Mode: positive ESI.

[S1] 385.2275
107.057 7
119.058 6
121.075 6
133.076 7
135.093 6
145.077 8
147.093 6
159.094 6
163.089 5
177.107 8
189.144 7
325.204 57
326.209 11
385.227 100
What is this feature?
Low-mass fragments fit 133.076 C8H9N2+. RT 1.2 min.

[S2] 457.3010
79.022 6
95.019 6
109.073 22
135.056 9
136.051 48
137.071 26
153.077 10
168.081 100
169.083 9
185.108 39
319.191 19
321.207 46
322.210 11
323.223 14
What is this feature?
Low-mass fragments fit 153.077 C6H9N4O+, 137.071 C7H9N2O+. RT 2.3 min.

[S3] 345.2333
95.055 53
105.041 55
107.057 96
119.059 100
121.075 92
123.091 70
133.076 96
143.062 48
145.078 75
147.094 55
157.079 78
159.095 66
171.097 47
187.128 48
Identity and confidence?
Low-mass fragments fit 133.076 C8H9N2+. RT 2.4 min.

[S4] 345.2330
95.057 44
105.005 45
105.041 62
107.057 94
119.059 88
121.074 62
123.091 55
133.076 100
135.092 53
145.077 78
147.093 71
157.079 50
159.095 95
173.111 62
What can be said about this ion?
Low-mass fragments fit 135.092 C8H11N2+, 133.076 C8H9N2+. RT 2.4 min.

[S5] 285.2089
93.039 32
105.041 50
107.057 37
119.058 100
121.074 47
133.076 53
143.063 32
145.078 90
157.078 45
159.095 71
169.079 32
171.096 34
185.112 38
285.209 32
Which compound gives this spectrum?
Low-mass fragments fit 133.076 C8H9N2+. RT 2.4 min.

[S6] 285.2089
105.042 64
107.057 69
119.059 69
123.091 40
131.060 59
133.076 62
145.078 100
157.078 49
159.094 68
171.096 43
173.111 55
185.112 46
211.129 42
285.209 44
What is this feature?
Low-mass fragments fit 133.076 C8H9N2+. RT 2.4 min.

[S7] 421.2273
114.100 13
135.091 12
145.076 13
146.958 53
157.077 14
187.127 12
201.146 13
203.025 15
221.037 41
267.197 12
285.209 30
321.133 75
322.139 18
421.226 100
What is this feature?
Low-mass fragments fit 145.076 C9H9N2+, 135.091 C8H11N2+. RT 2.5 min.

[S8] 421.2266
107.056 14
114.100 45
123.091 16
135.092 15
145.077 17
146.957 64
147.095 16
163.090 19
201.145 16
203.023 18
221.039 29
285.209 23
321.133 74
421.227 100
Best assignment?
Low-mass fragments fit 135.092 C8H11N2+. RT 2.6 min.

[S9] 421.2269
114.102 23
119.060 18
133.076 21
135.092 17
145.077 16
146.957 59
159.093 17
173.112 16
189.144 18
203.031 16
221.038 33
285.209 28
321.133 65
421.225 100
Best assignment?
Low-mass fragments fit 135.092 C8H11N2+, 133.076 C8H9N2+, 114.102 C5H12N3+. RT 2.6 min.

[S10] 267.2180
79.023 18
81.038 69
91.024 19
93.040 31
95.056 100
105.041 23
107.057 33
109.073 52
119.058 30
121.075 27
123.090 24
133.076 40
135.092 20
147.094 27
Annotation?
Low-mass fragments fit 135.092 C8H11N2+. RT 2.8 min.

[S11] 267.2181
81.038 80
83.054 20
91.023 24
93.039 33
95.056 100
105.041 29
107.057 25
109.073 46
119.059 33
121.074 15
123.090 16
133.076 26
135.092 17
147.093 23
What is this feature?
Low-mass fragments fit 135.092 C8H11N2+. RT 2.8 min.

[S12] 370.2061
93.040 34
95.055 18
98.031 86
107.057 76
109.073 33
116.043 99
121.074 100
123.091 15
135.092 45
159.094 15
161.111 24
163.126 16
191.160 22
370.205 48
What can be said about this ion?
Low-mass fragments fit 135.092 C8H11N2+. RT 2.9 min.

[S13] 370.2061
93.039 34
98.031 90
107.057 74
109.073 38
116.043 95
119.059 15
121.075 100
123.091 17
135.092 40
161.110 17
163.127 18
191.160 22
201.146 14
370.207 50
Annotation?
Low-mass fragments fit 135.092 C8H11N2+. RT 2.9 min.

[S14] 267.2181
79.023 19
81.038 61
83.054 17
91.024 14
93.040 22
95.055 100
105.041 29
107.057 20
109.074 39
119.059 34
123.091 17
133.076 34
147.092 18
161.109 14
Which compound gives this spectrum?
Unassigned. RT 2.9 min.

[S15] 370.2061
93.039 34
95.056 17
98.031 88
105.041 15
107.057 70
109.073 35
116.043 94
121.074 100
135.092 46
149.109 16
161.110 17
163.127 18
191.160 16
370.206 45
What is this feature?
Low-mass fragments fit 135.092 C8H11N2+. RT 2.9 min.

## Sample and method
Species: Moorena bouillonii
MS platform: impact HD
Setting: Papua New Guinea
Shrimp association: shrimp
Latitude and longitude as deposited: 10.55 S, 151.04 E
Extract: dichloromethane-methanol (2:1)
Material: cyanobacterial biomass
Title: Moorena bouillonii extracts
Repository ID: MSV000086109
